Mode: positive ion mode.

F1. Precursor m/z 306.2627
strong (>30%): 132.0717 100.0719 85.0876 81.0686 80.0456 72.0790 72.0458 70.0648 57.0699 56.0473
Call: Best ion formula, uncertain: C16H36NO4+. Retention time: 89 s.

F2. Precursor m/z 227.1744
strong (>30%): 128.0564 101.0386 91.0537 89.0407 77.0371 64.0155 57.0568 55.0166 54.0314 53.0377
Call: Best ion formula, uncertain: C12H23N2O2+. This scan alone may not settle the call. Estimated probability 0.69. Retention time: 90 s.
Annotated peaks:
- 53.0377 = C4H5+ (C8H18N2O2 lost)
- 55.0166 = C3H3O+ (C9H20N2O lost)
- 77.0371 = C6H5+ (C6H18N2O2 lost)
- 91.0537 = C7H7+ (C5H16N2O2 lost)
- 101.0386 = C8H5+ (C4H18N2O2 lost)
Possible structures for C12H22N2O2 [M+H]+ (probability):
- 1-N,2-N-bis(prop-2-enoxy)cyclohexane-1,2-diamine, C=CCONC1CCCCC1NOCC=C: 10%
- CC(=NOCC(O)CNC(C)(C)C)C1C=C1 (in silico): 8%
- not listed: 82%

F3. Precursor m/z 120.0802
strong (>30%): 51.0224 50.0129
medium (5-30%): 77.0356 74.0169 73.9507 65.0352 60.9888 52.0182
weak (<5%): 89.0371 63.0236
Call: The ion is C8H10N+. This scan alone may not settle the call. Estimated probability 0.96. Retention time: 93 s.
Annotated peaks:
- 51.0224 = C4H3+ (C4H7N lost)
- 63.0236 = C5H3+ (C3H7N lost)
- 89.0371 = C7H5+ (CH5N lost)

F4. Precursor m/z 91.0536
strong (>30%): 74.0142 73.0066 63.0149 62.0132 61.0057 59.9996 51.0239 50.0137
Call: Best ion formula, uncertain: C7H7+. Retention time: 94 s.

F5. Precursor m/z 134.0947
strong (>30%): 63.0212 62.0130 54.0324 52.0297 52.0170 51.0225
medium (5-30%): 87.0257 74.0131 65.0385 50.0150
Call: By mass alone: 65.0385 C5H5+, 54.0324 C3H4N+, 52.0170 C3H2N+. Retention time: 94 s.

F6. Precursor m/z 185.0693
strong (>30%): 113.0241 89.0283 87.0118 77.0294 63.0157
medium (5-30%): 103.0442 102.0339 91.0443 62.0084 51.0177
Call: The ion is C11H9N2O+. This scan alone may not settle the call. Some main peaks are unassigned, so the spectrum may be mixed. Retention time: 96 s.

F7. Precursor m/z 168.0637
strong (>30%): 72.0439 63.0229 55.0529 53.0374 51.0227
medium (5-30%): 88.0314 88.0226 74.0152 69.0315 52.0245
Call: C8H10NO3+; most likely C8H9NO3 as [M+H]+. No structure assigned. This scan alone may not settle the call. Estimated probability 0.76. Retention time: 97 s.
Annotated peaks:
- 51.0227 = C4H3+ (C4H7NO3 lost)
- 53.0374 = C4H5+ (C4H5NO3 lost)
- 55.0529 = C4H7+ (C4H3NO3 lost)
- 63.0229 = C5H3+ (C3H7NO3 lost)
- 72.0439 = C3H6NO+ (C5H4O2 lost)

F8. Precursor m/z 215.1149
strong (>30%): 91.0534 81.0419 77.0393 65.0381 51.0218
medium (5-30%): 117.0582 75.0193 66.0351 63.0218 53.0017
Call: C13H15N2O+; most likely C13H14N2O as [M+H]+. No structure assigned. This scan alone may not settle the call. Estimated probability 0.72. Retention time: 98 s.
Annotated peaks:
- 51.0218 = C4H3+ (C9H12N2O lost)
- 53.0017 = C3HO+ (C10H14N2 lost)
- 63.0218 = C5H3+ (C8H12N2O lost)
- 65.0381 = C5H5+ (C8H10N2O lost)
- 66.0351 = C4H4N+ (C9H11NO lost)
- 77.0393 = C6H5+ (C7H10N2O lost)
- 91.0534 = C7H7+ (C6H8N2O lost)

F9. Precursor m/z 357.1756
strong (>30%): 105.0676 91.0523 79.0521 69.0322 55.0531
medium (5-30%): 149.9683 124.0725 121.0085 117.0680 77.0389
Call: C15H25N4O6+; most likely C15H24N4O6 as [M+H]+. No structure assigned. This scan alone may not settle the call. Estimated probability 0.77. Retention time: 98 s.
Annotated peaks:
- 55.0531 = C4H7+
- 69.0322 = C4H5O+
- 77.0389 = C6H5+
- 91.0523 = C7H7+
- 117.0680 = C9H9+
Possible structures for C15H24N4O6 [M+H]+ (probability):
- Valopicitabine, CC(C)C(N)C(=O)OC1C(CO)OC(n2ccc(=N)nc2O)C1(C)O: 35%
- not listed: 65%

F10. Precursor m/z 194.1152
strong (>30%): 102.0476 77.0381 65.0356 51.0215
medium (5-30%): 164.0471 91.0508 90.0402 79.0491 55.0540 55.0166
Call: Best ion formula, uncertain: C11H16NO2+. Some main peaks are unassigned, so the spectrum may be mixed. Retention time: 100 s.

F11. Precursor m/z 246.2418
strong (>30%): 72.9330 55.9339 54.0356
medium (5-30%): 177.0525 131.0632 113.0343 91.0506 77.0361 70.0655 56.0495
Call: Best ion formula, uncertain: C14H32NO2+. Some main peaks are unassigned, so the spectrum may be mixed. Retention time: 101 s.

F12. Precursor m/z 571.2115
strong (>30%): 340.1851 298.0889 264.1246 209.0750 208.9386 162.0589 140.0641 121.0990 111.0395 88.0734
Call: Unknown. Retention time: 101 s.

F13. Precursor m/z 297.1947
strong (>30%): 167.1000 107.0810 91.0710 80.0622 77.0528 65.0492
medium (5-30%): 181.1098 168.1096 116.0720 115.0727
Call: The ion is C19H25N2O+. This scan alone may not settle the call. Some main peaks are unassigned, so the spectrum may be mixed. Retention time: 102 s.

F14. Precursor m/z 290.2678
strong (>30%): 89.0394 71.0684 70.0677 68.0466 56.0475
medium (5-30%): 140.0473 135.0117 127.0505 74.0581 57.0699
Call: The ion is C16H36NO3+. This scan alone may not settle the call. Some main peaks are unassigned, so the spectrum may be mixed. Retention time: 104 s.

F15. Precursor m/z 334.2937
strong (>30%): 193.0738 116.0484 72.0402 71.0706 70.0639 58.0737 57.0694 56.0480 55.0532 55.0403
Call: Best ion formula, uncertain: C18H40NO4+. Retention time: 106 s.

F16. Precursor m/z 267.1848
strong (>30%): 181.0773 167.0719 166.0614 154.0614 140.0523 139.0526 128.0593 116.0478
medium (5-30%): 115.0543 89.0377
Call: Probably not a sample metabolite as such: calcium adduct ion, CaC14H29NO+. Estimated probability 0.55. Retention time: 107 s.

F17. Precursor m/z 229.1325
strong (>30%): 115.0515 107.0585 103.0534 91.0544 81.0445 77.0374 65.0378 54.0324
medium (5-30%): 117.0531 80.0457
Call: C14H17N2O+; most likely C14H16N2O as [M+H]+. No structure assigned. Estimated probability 0.81. Retention time: 108 s.
Annotated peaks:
- 54.0324 = C3H4N+ (C11H13NO lost)
- 65.0378 = C5H5+ (C9H12N2O lost)
- 77.0374 = C6H5+ (C8H12N2O lost)
- 81.0445 = C4H5N2+ (C10H12O lost)
- 91.0544 = C7H7+ (C7H10N2O lost)
- 103.0534 = C8H7+ (C6H10N2O lost)
- 107.0585 = C6H7N2+ (C8H10O lost)
Possible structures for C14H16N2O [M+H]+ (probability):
- 1-(3-cyclopropylimidazol-4-yl)-2-phenylethanol, OC(Cc1ccccc1)c1cncn1C1CC1: 14%
- not listed: 86%

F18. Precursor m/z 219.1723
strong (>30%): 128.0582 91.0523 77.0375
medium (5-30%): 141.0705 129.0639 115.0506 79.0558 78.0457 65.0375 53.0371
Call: C15H23O+; most likely C15H22O as [M+H]+. No structure assigned. This scan alone may not settle the call. Estimated probability 0.87. Retention time: 109 s.
Annotated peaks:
- 53.0371 = C4H5+ (C11H18O lost)
- 65.0375 = C5H5+ (C10H18O lost)
- 77.0375 = C6H5+ (C9H18O lost)
- 91.0523 = C7H7+ (C8H16O lost)

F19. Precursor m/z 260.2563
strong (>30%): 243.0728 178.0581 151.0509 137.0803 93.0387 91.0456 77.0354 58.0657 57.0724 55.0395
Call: Best ion formula, uncertain: C15H34NO2+. This scan alone may not settle the call. Some main peaks are unassigned, so the spectrum may be mixed. Retention time: 111 s.

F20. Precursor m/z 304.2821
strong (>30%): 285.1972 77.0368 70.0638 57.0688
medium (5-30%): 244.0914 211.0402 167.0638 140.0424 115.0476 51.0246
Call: Best ion formula, uncertain: C17H38NO3+. This scan alone may not settle the call. Some main peaks are unassigned, so the spectrum may be mixed. Retention time: 112 s.

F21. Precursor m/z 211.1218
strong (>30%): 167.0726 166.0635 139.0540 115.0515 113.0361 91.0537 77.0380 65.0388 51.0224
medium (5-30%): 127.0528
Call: C14H15N2+; most likely C14H14N2 as [M+H]+. No structure assigned. Estimated probability 0.85. Retention time: 113 s.
Annotated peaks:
- 51.0224 = C4H3+ (C10H12N2 lost)
- 65.0388 = C5H5+ (C9H10N2 lost)
- 77.0380 = C6H5+ (C8H10N2 lost)
- 91.0537 = C7H7+ (C7H8N2 lost)
- 127.0528 = C10H7+ (C4H8N2 lost)
- 139.0540 = C11H7+ (C3H8N2 lost)
- 166.0635 = C12H8N+ (C2H7N lost)
Possible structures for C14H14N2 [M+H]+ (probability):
- N,N-diphenylaziridin-1-amine, c1ccc(N(c2ccccc2)N2CC2)cc1: 7%
- 2-ethenyl-1,1-diphenylhydrazine, C=CNN(c1ccccc1)c1ccccc1: 5%
- not listed: 88%

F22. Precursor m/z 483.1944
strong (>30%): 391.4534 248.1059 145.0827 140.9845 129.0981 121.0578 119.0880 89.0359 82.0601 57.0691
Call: By mass alone: 57.0691 C4H9+. Retention time: 113 s.

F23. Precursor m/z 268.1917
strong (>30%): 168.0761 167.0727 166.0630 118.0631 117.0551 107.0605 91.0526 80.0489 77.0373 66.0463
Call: Unknown. Retention time: 113 s.

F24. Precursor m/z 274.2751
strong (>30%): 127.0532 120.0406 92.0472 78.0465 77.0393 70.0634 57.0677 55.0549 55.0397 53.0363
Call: Best ion formula, uncertain: C16H36NO2+. This scan alone may not settle the call. Some main peaks are unassigned, so the spectrum may be mixed. Retention time: 114 s.

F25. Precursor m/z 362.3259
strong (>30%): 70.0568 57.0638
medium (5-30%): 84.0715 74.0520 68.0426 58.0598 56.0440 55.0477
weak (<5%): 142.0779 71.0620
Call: Best ion formula, uncertain: C20H44NO4+. This scan alone may not settle the call. Some main peaks are unassigned, so the spectrum may be mixed. Retention time: 121 s.

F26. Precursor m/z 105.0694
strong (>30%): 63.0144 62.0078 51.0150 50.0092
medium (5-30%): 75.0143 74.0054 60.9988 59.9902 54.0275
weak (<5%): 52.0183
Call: The ion is C8H9+. Some main peaks are unassigned, so the spectrum may be mixed. Retention time: 124 s.

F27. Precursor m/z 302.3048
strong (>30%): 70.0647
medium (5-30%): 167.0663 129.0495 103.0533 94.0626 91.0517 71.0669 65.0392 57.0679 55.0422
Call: C18H40NO2+; most likely C18H39NO2 as [M+H]+. No structure assigned. Retention time: 133 s.

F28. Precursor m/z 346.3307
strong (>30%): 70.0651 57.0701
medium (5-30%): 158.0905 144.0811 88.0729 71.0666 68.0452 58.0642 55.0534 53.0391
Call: Tentatively 2-[2-(2-hydroxyethoxy)ethyl-tetradecylamino]ethanol, CCCCCCCCCCCCCCN(CCO)CCOCCO or a related isomer (C20H43NO3, [M+H]+). This scan alone may not settle the call. Estimated probability 0.50. Retention time: 137 s.
Annotated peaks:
- 53.0391 = C4H5+
- 55.0534 = C4H7+
- 57.0701 = C4H9+
- 58.0642 = C3H8N+
- 70.0651 = C4H8N+

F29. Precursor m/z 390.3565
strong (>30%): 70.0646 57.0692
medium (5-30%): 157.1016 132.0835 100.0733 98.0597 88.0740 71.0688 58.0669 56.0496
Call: By mass alone: 88.0740 C4H10NO+, 70.0646 C4H8N+, 57.0692 C4H9+, 56.0496 C3H6N+. Ranked ion formulas (unconfirmed): C22H48NO4+, score 0.42. Retention time: 138 s.

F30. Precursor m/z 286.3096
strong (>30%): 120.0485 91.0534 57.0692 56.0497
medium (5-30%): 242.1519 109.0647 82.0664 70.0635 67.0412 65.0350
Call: Best ion formula, uncertain: C18H40NO+. This scan alone may not settle the call. Retention time: 141 s.

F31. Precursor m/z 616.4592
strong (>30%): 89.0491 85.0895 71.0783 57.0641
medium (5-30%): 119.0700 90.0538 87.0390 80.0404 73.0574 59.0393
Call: Best ion formula, uncertain: C30H66NO11+. This scan alone may not settle the call. Some main peaks are unassigned, so the spectrum may be mixed. Retention time: 141 s.

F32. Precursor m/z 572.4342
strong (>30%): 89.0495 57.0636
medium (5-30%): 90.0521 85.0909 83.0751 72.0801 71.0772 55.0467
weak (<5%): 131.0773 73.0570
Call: The ion is C28H62NO10+. This scan alone may not settle the call. Some main peaks are unassigned, so the spectrum may be mixed. Retention time: 141 s.

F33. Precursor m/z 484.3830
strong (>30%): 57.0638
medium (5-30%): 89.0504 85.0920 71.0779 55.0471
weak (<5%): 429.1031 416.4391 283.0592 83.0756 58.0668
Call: Best ion formula, uncertain: C24H54NO8+. This scan alone may not settle the call. Some main peaks are unassigned, so the spectrum may be mixed. Retention time: 143 s.

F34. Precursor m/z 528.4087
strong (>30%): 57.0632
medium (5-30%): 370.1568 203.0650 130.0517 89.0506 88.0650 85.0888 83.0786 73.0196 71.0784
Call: Best ion formula, uncertain: C26H58NO9+. This scan alone may not settle the call. Some main peaks are unassigned, so the spectrum may be mixed. Retention time: 144 s.

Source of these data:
Organism or sample type: Antarctic bacteria
MS platform: Agilent QTOF
Preparation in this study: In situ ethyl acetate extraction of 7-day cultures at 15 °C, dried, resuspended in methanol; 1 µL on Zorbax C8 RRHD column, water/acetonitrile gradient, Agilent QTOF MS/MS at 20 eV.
Treatment: sodium nitroprusside (SNP)
Medium: M2
Data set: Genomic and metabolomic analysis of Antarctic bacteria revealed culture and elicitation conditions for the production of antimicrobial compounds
